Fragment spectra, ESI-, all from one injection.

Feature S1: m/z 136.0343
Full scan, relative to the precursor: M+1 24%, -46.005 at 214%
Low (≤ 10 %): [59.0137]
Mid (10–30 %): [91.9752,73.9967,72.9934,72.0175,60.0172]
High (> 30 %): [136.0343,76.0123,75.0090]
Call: No annotation. RT = 10.3 min Energy setting: 53.

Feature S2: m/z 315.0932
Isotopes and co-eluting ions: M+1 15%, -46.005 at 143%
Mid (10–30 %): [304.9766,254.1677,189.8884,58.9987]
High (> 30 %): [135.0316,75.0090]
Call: Best ion formula, uncertain: C10H19O11-. This ion alone may not settle the call. Much of the strong signal is not assigned to this ion. RT = 10.3 min Energy setting: 53.

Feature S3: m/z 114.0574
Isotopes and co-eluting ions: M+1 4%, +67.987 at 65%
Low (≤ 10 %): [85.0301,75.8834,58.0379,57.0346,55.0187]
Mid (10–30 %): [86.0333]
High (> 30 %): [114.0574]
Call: Unassigned. RT = 10.2 min Energy setting: 53.

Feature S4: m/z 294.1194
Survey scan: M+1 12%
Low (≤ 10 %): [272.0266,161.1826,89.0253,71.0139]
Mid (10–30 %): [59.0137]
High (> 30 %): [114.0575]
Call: Best ion formula, uncertain: C11H20NO8-. This scan alone may not settle the call. RT = 10.2 min Energy setting: 53.

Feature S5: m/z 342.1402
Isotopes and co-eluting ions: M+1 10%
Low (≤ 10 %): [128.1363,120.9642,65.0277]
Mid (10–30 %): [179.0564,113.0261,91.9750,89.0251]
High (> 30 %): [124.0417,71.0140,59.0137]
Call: Not annotated. RT = 10.1 min Energy setting: 53.

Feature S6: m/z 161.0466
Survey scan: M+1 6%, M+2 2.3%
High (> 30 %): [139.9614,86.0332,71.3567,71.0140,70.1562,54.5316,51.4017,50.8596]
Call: Best ion formula, uncertain: C7H5N4O-. This ion alone may not settle the call. Much of the strong signal is not assigned to this ion. RT = 10.1 min Energy setting: 53.

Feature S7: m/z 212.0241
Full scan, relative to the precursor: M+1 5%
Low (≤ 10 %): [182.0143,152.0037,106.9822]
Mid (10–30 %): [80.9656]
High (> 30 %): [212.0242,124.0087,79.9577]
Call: Likely calcium adduct ion: CaC7H10NO4-. RT = 10.2 min Energy setting: 53.

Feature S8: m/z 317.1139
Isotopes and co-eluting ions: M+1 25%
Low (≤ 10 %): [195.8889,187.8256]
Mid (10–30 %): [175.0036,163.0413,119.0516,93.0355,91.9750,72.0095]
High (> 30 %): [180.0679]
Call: Formula candidates: C16H17N2O5- (score 0.88, explains 61%). The first would be C16H18N2O5 as [M-H]-. Assuming C16H17N2O5-: fragments: 180.0679 C9H10NO3-, 163.0413 C9H7O3-. RT = 10.1 min Energy setting: 53.

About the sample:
Organism: Rattus norvegicus
Mass spectrometer: Thermo Q Exactive Orbitrap
Time: 3 weeks treatment
Material: serum
Health: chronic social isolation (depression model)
Treatment: vehicle (saline)
Sample: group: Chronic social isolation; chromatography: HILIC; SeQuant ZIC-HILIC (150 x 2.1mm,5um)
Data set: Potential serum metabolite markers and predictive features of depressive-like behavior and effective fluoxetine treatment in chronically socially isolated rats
